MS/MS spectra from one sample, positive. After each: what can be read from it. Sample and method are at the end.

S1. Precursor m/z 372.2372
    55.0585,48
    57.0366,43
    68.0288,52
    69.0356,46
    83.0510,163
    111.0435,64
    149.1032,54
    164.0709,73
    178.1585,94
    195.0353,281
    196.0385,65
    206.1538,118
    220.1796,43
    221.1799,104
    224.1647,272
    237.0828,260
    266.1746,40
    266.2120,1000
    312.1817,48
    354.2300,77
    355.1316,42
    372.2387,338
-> Best ion formula, uncertain: C19H34NO6+. Retention 0.9 min.

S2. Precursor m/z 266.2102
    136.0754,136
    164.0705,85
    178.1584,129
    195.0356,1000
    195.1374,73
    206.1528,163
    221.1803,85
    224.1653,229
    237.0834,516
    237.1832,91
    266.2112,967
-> Losses from the precursor: C3H6 to 224.1653. The ion is C16H28NO2+. A better scan would help confirm this. Retention 0.9 min.

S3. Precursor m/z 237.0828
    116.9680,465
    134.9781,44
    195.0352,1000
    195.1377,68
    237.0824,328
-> Likely calcium adduct ion: CaC8H21O3S+. Retention 0.9 min.

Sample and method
Species: Rattus norvegicus
Preparation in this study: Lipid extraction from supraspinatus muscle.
Sample: material: supraspinatus muscle; time: 60 days after surgery; health: rotator cuff tear; setting: left shoulder
Study: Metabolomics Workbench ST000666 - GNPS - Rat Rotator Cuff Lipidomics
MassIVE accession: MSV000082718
